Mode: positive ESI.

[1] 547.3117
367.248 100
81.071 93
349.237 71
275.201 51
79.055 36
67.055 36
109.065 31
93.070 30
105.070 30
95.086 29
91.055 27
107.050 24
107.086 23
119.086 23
C27H47O11+; most likely C27H46O11 as [M+H]+. No structure assigned. Collision energy 27.5.
Peak formulas, by exact mass: 67.055: C5H7+; 79.055: C6H7+; 81.071: C6H9+; 91.055: C7H7+; 93.070: C7H9+; 95.086: C7H11+; 105.070: C8H9+; 107.050: C7H7O+; 107.086: C8H11+; 109.065: C7H9O+; 119.086: C9H11+; 275.201: C18H27O2+; 349.237: C21H33O4+; 367.248: C21H35O5+

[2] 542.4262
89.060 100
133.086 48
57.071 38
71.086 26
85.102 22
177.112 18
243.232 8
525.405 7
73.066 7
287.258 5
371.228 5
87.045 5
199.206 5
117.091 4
[M+NH4]+ of C27H56O9; a weak lead is CCCCCCCCCCCOCCOCCOCCOCCOCCOCCOCCOCCO or something close to it. Class: Organooxygen compounds. Collision energy 27.5.
Ranked candidates for C27H56O9 [M+NH4]+: CCCCCCCCCCCOCCOCCOCCOCCOCCOCCOCCOCCO (60%); not listed (40%)
Peak formulas, by exact mass: 57.071: C4H9+; 71.086: C5H11+; 73.066: C4H9O+; 85.102: C6H13+; 87.045: C4H7O2+; 89.060: C4H9O2+; 117.091: C6H13O2+; 133.086: C6H13O3+; 177.112: C8H17O4+; 199.206: C13H27O+; 243.232: C15H31O2+; 371.228: C16H35O9+

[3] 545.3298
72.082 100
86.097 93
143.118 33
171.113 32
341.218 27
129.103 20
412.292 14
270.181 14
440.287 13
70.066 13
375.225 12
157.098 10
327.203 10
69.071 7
C24H45N6O8+; most likely C24H44N6O8 as [M+H]+. No structure assigned. Collision energy 27.5.
Peak formulas, by exact mass: 69.071: C5H9+; 70.066: C4H8N+; 72.082: C4H10N+; 86.097: C5H12N+; 129.103: C6H13N2O+; 143.118: C7H15N2O+; 157.098: C7H13N2O2+; 171.113: C8H15N2O2+; 270.181: C13H24N3O3+; 375.225: C16H31N4O6+; 412.292: C19H42NO8+; 440.287: C21H38N5O5+

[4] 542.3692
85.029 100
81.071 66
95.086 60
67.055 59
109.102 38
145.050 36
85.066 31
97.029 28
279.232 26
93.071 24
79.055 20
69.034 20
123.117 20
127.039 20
C29H52NO8+; most likely C29H48O8 as [M+NH4]+. No structure assigned. Collision energy 27.5.
Peak formulas, by exact mass: 67.055: C5H7+; 69.034: C4H5O+; 79.055: C6H7+; 81.071: C6H9+; 85.029: C4H5O2+; 85.066: C5H9O+; 93.071: C7H9+; 95.086: C7H11+; 97.029: C5H5O2+; 109.102: C8H13+; 123.117: C9H15+; 127.039: C6H7O3+; 145.050: C6H9O4+; 279.232: C18H31O2+

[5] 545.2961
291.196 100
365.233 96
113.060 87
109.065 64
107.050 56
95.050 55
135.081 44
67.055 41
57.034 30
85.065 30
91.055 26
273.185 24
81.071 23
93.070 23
C27H45O11+; most likely C27H44O11 as [M+H]+. No structure assigned. Collision energy 27.5.
Peak formulas, by exact mass: 57.034: C3H5O+; 67.055: C5H7+; 81.071: C6H9+; 85.065: C5H9O+; 91.055: C7H7+; 93.070: C7H9+; 95.050: C6H7O+; 107.050: C7H7O+; 109.065: C7H9O+; 113.060: C6H9O2+; 135.081: C9H11O+; 273.185: C18H25O2+; 291.196: C18H27O3+; 365.233: C21H33O5+

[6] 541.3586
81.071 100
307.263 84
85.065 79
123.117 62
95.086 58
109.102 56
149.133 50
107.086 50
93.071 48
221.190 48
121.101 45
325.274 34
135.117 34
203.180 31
Small ions: 149.133 C11H17+, 135.117 C10H15+, 123.117 C9H15+, 121.101 C9H13+, 109.102 C8H13+, 107.086 C8H11+, 95.086 C7H11+, 93.071 C7H9+, 85.065 C5H9O+, 81.071 C6H9+. Formula: undetermined. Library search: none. Collision energy 27.5.

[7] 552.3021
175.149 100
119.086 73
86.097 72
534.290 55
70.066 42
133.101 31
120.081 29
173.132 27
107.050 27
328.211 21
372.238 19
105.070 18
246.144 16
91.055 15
Best ion formula, uncertain: C25H46NO12+. Collision energy 27.5.
Peak formulas, by exact mass: 91.055: C7H7+; 105.070: C8H9+; 107.050: C7H7O+; 119.086: C9H11+; 133.101: C10H13+; 175.149: C13H19+; 372.238: C19H34NO6+

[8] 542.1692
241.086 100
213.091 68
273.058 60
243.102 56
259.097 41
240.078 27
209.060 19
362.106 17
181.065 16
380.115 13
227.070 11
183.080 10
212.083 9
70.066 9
Best ion formula, uncertain: C24H32NO11S+. Collision energy 27.5.
Peak formulas, by exact mass: 70.066: C4H8N+; 181.065: C13H9O+; 183.080: C13H11O+; 209.060: C14H9O2+; 213.091: C14H13O2+; 227.070: C14H11O3+; 240.078: C15H12O3+•; 241.086: C15H13O3+; 243.102: C15H15O3+; 259.097: C15H15O4+; 362.106: C18H20NO5S+

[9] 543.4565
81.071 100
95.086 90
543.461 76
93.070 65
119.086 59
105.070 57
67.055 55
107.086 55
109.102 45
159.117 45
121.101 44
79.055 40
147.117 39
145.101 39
Formula candidates: C39H59O+ (90% of fragment height). Under C39H59O+: fragments: 159.117 C12H15+, 147.117 C11H15+, 145.101 C11H13+, 121.101 C9H13+, 119.086 C9H11+, 109.102 C8H13+, 107.086 C8H11+, 105.070 C8H9+, 95.086 C7H11+, 93.070 C7H9+, 81.071 C6H9+, 79.055 C6H7+, 67.055 C5H7+. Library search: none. Collision energy 27.5.

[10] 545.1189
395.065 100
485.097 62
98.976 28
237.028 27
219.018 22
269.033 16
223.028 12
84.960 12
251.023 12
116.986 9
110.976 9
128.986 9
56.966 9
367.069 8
Formula: undetermined. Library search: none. Collision energy 27.5.

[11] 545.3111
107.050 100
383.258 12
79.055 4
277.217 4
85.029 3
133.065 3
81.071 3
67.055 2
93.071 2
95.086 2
Best ion formula, uncertain: C31H45O8+. Collision energy 27.5.
Peak formulas, by exact mass: 107.050: C7H7O+; 383.258: C25H35O3+

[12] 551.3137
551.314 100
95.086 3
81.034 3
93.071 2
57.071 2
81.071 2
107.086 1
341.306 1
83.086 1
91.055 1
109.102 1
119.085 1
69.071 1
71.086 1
Small ions: 109.102 C8H13+, 107.086 C8H11+, 95.086 C7H11+, 93.071 C7H9+, 83.086 C6H11+, 81.034 C5H5O+. Formula: undetermined. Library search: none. Collision energy 27.5.

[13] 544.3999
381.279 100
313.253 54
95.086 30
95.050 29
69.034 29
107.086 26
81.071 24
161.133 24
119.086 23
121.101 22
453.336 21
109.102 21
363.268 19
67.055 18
C33H54NO5+; most likely C33H50O5 as [M+NH4]+. No structure assigned. Collision energy 27.5.
Peak formulas, by exact mass: 67.055: C5H7+; 69.034: C4H5O+; 81.071: C6H9+; 95.050: C6H7O+; 95.086: C7H11+; 107.086: C8H11+; 109.102: C8H13+; 119.086: C9H11+; 121.101: C9H13+; 161.133: C12H17+; 313.253: C22H33O+; 381.279: C26H37O2+; 453.336: C30H45O3+

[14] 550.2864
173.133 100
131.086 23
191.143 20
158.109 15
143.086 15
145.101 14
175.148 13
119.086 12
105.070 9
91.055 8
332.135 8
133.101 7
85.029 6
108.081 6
C25H44NO12+; most likely C25H40O12 as [M+NH4]+. No structure assigned. Collision energy 27.5.
Peak formulas, by exact mass: 85.029: C4H5O2+; 91.055: C7H7+; 105.070: C8H9+; 119.086: C9H11+; 131.086: C10H11+; 133.101: C10H13+; 143.086: C11H11+; 145.101: C11H13+; 158.109: C12H14+•; 173.133: C13H17+; 175.148: C13H19+; 191.143: C13H19O+; 332.135: C14H22NO8+

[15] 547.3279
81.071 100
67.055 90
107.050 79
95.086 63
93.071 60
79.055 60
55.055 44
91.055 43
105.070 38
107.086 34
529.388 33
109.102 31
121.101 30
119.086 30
Small ions: 121.101 C9H13+, 119.086 C9H11+, 109.102 C8H13+, 107.086 C8H11+, 107.050 C7H7O+, 105.070 C8H9+, 95.086 C7H11+, 93.071 C7H9+, 91.055 C7H7+, 81.071 C6H9+, 79.055 C6H7+. Formula: undetermined. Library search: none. Collision energy 27.5.

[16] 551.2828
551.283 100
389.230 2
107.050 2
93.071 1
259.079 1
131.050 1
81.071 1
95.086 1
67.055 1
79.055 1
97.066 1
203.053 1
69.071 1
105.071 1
Best ion formula, uncertain: C27H44NaO10+. Collision energy 27.5.
Peak formulas, by exact mass: 67.055: C5H7+; 69.071: C5H9+; 79.055: C6H7+; 81.071: C6H9+; 93.071: C7H9+; 95.086: C7H11+; 97.066: C6H9O+; 105.071: C8H9+; 107.050: C7H7O+; 131.050: C9H7O+; 203.053: C6H12NaO6+; 389.230: C21H34NaO5+; 551.283: precursor

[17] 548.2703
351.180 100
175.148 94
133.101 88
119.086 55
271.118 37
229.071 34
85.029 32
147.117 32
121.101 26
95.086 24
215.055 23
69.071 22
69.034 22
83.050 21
C25H42NO12+; most likely C25H38O12 as [M+NH4]+. No structure assigned. Collision energy 27.5.
Peak formulas, by exact mass: 69.034: C4H5O+; 69.071: C5H9+; 83.050: C5H7O+; 85.029: C4H5O2+; 95.086: C7H11+; 119.086: C9H11+; 121.101: C9H13+; 133.101: C10H13+; 147.117: C11H15+; 175.148: C13H19+; 215.055: C9H11O6+; 229.071: C10H13O6+; 271.118: C13H19O6+

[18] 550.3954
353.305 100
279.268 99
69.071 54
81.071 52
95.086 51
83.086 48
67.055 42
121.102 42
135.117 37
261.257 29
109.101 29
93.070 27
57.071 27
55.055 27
Small ions: 135.117 C10H15+, 121.102 C9H13+, 109.101 C8H13+, 95.086 C7H11+, 93.070 C7H9+, 83.086 C6H11+, 81.071 C6H9+. Formula: undetermined. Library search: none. Collision energy 27.5.

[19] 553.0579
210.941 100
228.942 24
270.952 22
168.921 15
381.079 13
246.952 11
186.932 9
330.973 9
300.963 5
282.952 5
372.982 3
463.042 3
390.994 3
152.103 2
Likely inorganic or metal-containing ion. Collision energy 27.5.

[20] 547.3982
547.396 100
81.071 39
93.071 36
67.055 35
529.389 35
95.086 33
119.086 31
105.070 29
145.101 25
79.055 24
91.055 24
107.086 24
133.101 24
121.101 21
Losses from the precursor: H2O to 529.389. Small ions: 145.101 C11H13+, 133.101 C10H13+, 121.101 C9H13+, 119.086 C9H11+, 107.086 C8H11+, 105.070 C8H9+, 95.086 C7H11+, 93.071 C7H9+, 91.055 C7H7+, 81.071 C6H9+, 79.055 C6H7+. Formula: undetermined. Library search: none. Collision energy 27.5.

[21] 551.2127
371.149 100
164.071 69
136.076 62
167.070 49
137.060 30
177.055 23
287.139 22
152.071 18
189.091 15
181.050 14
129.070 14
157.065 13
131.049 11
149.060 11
C27H35O12+; most likely C27H34O12 as [M+H]+. No structure assigned. Collision energy 27.5.
Ranked candidates for C27H34O12 [M+H]+: COc1cc(CC2COC(=O)C2Cc2cc(OC)c(O)c(OC)c2)ccc1OC1OC(CO)C(O)C(O)C1O (in silico) (6%); COc1cc(CC2COC(=O)C2Cc2cc(OC)c(OC3OC(CO)C(O)C(O)C3O)c(OC)c2)ccc1O (in silico) (4%); not listed (90%)
Peak formulas, by exact mass: 129.070: C10H9+; 131.049: C9H7O+; 137.060: C8H9O2+; 149.060: C9H9O2+; 157.065: C11H9O+; 167.070: C9H11O3+; 177.055: C10H9O3+; 181.050: C9H9O4+; 189.091: C12H13O2+; 371.149: C21H23O6+

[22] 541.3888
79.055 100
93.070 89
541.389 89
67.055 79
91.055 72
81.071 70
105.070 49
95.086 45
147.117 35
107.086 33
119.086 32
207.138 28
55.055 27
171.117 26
Best ion formula, uncertain: C34H53O5+. Collision energy 27.5.
Peak formulas, by exact mass: 55.055: C4H7+; 67.055: C5H7+; 79.055: C6H7+; 81.071: C6H9+; 91.055: C7H7+; 93.070: C7H9+; 95.086: C7H11+; 105.070: C8H9+; 107.086: C8H11+; 119.086: C9H11+; 147.117: C11H15+; 171.117: C13H15+; 207.138: C13H19O2+; 541.389: precursor

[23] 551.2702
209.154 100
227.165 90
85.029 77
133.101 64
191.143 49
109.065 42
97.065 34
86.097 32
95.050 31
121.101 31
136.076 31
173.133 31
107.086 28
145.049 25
Losses from the precursor: C12H20O10 to 227.165. Small ions: 173.133 C13H17+, 136.076 C8H10NO+, 133.101 C10H13+, 121.101 C9H13+, 109.065 C7H9O+, 107.086 C8H11+, 97.065 C6H9O+, 95.050 C6H7O+, 86.097 C5H12N+, 85.029 C4H5O2+. Formula: undetermined. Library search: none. Collision energy 27.5.

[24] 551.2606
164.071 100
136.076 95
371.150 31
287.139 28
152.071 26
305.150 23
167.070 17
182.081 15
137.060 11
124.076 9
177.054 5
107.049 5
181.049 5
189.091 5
Small ions: 136.076 C8H10NO+, 124.076 C7H10NO+, 107.049 C7H7O+. Formula: undetermined. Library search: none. Collision energy 27.5.

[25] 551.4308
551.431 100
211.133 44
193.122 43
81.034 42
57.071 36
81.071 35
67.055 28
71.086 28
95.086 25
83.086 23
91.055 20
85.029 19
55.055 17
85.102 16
Best ion formula, uncertain: C33H59O6+. Collision energy 27.5.
Peak formulas, by exact mass: 55.055: C4H7+; 57.071: C4H9+; 67.055: C5H7+; 71.086: C5H11+; 81.034: C5H5O+; 81.071: C6H9+; 83.086: C6H11+; 85.029: C4H5O2+; 85.102: C6H13+; 91.055: C7H7+; 95.086: C7H11+; 193.122: C12H17O2+; 211.133: C12H19O3+; 551.431: precursor

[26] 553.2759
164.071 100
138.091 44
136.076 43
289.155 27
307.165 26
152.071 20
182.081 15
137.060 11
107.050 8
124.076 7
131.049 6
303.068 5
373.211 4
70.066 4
Formula candidates: C27H41N2O10+ (100% of fragment height). Top candidate: [M+NH4]+ of C27H37NO10. Under C27H41N2O10+: fragments: 307.165 C16H23N2O4+, 289.155 C16H21N2O3+, 182.081 C9H12NO3+, 164.071 C9H10NO2+, 152.071 C8H10NO2+, 138.091 C8H12NO+, 137.060 C8H9O2+, 136.076 C8H10NO+, 131.049 C9H7O+, 124.076 C7H10NO+, 107.050 C7H7O+. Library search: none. Collision energy 27.5.

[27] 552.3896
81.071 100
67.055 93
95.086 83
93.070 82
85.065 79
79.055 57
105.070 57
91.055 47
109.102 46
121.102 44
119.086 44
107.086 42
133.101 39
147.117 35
Best ion formula, uncertain: C31H54NO7+. Collision energy 27.5.
Peak formulas, by exact mass: 67.055: C5H7+; 79.055: C6H7+; 81.071: C6H9+; 85.065: C5H9O+; 91.055: C7H7+; 93.070: C7H9+; 95.086: C7H11+; 105.070: C8H9+; 107.086: C8H11+; 109.102: C8H13+; 119.086: C9H11+; 121.102: C9H13+; 133.101: C10H13+; 147.117: C11H15+

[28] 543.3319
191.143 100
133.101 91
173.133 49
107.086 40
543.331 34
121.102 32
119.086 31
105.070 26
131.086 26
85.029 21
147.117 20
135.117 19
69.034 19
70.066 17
Small ions: 173.133 C13H17+, 147.117 C11H15+, 135.117 C10H15+, 133.101 C10H13+, 131.086 C10H11+, 121.102 C9H13+, 119.086 C9H11+, 107.086 C8H11+, 105.070 C8H9+, 85.029 C4H5O2+. Formula: undetermined. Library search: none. Collision energy 27.5.

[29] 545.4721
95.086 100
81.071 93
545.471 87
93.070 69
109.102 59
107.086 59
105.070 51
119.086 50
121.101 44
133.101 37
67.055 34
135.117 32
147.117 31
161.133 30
Formula candidates: C39H61O+ (92% of fragment height). Under C39H61O+: fragment formulas: 161.133 C12H17+, 147.117 C11H15+, 135.117 C10H15+, 133.101 C10H13+, 121.101 C9H13+, 119.086 C9H11+, 109.102 C8H13+, 107.086 C8H11+, 105.070 C8H9+, 95.086 C7H11+, 93.070 C7H9+, 81.071 C6H9+, 67.055 C5H7+. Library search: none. Collision energy 27.5.

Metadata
Organism listed for the study: Bletilla striata
Instrument: Q Exactive
Dataset: Reference metabolome of Bletilla striata, several tissues, redundant spectra removed
